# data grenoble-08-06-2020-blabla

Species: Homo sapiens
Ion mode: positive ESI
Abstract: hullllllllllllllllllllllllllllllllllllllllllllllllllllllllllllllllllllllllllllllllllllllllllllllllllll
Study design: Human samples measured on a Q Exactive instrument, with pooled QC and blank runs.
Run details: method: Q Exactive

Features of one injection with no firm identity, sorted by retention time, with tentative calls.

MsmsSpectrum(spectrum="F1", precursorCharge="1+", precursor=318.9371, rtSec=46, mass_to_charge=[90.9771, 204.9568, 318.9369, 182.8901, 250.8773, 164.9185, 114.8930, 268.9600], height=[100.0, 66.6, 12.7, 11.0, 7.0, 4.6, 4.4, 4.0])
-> Reads as inorganic or metal-containing ion. Confidence 0.80.

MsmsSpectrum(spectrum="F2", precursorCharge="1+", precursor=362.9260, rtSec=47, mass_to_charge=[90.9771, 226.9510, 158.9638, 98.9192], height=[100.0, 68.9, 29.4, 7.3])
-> Reads as inorganic or metal-containing ion. Confidence 0.80.

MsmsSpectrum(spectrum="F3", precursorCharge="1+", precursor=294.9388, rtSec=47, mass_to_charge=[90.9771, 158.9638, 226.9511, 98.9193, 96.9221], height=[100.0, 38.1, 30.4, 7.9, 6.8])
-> Reads as inorganic or metal-containing ion. Confidence 0.80.

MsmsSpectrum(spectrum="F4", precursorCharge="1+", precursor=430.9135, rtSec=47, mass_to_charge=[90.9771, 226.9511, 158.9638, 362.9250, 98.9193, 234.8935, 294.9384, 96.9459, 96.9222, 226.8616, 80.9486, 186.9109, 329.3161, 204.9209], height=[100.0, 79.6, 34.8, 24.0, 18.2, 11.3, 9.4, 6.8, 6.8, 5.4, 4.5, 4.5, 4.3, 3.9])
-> Reads as inorganic or metal-containing ion. Confidence 0.80.

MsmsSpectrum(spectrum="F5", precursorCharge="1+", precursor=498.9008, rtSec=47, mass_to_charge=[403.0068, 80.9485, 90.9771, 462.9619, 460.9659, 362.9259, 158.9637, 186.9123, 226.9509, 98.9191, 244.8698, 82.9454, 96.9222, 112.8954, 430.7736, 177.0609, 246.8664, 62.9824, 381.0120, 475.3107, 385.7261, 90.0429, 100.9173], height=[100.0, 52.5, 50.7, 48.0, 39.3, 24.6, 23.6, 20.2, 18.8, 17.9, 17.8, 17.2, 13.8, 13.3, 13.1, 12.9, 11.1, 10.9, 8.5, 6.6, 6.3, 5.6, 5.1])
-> Reads as inorganic or metal-containing ion. Confidence 0.80.

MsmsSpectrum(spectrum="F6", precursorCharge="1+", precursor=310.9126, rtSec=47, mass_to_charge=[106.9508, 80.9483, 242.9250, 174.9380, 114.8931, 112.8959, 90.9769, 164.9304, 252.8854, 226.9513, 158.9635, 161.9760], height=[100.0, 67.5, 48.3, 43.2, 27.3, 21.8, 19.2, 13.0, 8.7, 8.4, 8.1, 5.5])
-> Reads as inorganic or metal-containing ion. Confidence 0.80.

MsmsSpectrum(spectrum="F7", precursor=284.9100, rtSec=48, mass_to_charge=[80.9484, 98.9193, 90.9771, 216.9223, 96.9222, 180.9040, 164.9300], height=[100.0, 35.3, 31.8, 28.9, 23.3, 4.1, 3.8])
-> Reads as inorganic or metal-containing ion. Confidence 0.80.

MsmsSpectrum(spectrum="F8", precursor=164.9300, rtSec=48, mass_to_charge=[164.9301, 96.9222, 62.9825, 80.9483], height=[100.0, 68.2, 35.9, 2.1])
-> Reads as inorganic or metal-containing ion. This scan alone may not settle the call. Confidence 0.78.

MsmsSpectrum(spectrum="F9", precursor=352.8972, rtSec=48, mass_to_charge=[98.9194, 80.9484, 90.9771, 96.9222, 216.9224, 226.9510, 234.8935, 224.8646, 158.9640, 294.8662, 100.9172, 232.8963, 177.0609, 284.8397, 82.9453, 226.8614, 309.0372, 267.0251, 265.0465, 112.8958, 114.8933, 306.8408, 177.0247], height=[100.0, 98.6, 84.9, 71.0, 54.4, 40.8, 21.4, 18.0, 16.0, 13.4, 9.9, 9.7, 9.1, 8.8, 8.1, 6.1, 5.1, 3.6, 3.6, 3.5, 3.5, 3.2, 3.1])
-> Reads as inorganic or metal-containing ion. Confidence 0.80.

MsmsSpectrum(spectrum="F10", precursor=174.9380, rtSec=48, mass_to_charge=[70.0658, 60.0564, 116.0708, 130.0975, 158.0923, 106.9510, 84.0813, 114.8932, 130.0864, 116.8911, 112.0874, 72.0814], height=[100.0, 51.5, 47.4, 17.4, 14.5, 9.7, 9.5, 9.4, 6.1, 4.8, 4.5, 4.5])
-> Unknown.

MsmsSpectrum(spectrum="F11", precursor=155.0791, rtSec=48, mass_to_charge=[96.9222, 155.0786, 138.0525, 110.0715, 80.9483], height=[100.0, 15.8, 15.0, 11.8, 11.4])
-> Ion formula probably C5H12N2NaO2+. Much of the strong signal is not assigned to this ion.

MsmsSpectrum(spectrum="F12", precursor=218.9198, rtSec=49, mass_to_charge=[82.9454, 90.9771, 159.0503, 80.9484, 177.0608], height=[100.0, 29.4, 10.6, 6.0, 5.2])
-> Ion formula probably C3HCl2F3NaO2+. Confidence 0.58.
Ranked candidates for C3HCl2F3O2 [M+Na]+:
  36% dichloromethyl 2,2,2-trifluoroacetate, O=C(OC(Cl)Cl)C(F)(F)F
  64% not listed
Annotated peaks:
  m/z 82.9454 CHCl2+

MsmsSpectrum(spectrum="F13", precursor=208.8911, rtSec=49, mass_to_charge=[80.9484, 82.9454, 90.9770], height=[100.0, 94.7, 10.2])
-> Reads as inorganic or metal-containing ion. Confidence 0.80.

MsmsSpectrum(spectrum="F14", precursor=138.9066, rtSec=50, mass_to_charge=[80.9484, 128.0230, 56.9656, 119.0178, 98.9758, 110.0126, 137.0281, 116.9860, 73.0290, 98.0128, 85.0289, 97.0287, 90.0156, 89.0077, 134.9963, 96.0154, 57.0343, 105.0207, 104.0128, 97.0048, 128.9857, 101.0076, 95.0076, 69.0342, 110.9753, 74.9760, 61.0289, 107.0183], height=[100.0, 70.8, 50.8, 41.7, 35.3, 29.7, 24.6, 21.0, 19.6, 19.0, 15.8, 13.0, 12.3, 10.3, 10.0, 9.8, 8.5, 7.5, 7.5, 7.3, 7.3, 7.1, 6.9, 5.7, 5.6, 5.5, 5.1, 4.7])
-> No annotation.

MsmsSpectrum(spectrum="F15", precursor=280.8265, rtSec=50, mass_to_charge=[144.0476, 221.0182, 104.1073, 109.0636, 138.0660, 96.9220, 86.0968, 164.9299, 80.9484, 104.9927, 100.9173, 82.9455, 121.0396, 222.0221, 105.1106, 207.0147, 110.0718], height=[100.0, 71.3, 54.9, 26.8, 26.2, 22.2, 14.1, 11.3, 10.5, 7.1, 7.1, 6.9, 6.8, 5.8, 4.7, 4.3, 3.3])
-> Not annotated.

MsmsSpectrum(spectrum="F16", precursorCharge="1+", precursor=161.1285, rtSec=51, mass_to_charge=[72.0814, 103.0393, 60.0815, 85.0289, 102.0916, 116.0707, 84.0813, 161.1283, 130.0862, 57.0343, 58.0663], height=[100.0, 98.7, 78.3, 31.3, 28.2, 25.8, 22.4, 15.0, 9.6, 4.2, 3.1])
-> Ion formula probably C7H17N2O2+. Confidence 0.59.
Annotated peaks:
  m/z 57.0343 C3H5O+
  m/z 60.0815 C3H10N+
  m/z 72.0814 C4H10N+ (loss of C3H7NO2)
  m/z 84.0813 C5H10N+ (loss of C2H7NO2)
  m/z 85.0289 C4H5O2+ (loss of C3H12N2)
  m/z 102.0916 C5H12NO+ (loss of C2H5NO)
  m/z 116.0707 C5H10NO2+ (loss of C2H7N)
  m/z 130.0862 C6H12NO2+ (loss of CH5N)
  m/z 161.1283 C7H17N2O2+ (precursor)

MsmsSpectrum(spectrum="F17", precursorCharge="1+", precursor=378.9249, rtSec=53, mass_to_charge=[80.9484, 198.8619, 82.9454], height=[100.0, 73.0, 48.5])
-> Reads as inorganic or metal-containing ion. Confidence 0.80.

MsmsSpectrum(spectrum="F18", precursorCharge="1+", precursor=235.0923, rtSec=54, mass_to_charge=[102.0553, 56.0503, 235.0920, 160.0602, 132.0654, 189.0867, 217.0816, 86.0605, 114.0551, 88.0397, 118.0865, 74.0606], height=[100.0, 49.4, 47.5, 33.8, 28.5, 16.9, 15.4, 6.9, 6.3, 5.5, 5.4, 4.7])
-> [M+H]+ of C8H14N2O6, probably Ethylenediaminetriacetic acid, O=C(O)CNCCN(CC(=O)O)CC(=O)O. Likely class: Carboxylic acids and derivatives. Confidence 0.71.
Ranked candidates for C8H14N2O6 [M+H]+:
  71% Ethylenediaminetriacetic acid, O=C(O)CNCCN(CC(=O)O)CC(=O)O
  29% not listed
Annotated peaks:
  m/z 56.0503 C3H6N+
  m/z 74.0606 C3H8NO+
  m/z 86.0605 C4H8NO+
  m/z 88.0397 C3H6NO2+
  m/z 102.0553 C4H8NO2+ (piece *CCNCC(=O)O)
  m/z 114.0551 C5H8NO2+
  m/z 118.0865 C5H12NO2+
  m/z 132.0654 C5H10NO3+
  m/z 160.0602 C6H10NO4+ (piece *CCN(CC(=O)O)CC(=O)O)
  m/z 189.0867 C7H13N2O4+ (loss of CH2O2)
  m/z 217.0816 C8H13N2O5+ (loss of H2O)
  m/z 235.0920 C8H15N2O6+ (precursor)

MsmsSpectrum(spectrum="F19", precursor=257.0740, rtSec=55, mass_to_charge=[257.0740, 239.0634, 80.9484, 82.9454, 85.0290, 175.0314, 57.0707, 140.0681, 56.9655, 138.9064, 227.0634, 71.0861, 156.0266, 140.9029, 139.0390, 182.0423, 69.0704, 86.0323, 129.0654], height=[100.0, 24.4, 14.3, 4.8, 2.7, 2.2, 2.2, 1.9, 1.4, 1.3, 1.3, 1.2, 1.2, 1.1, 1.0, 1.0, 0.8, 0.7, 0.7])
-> Composition C8H14N2NaO6+; not identified further. Another ion of the same compound would help confirm this.
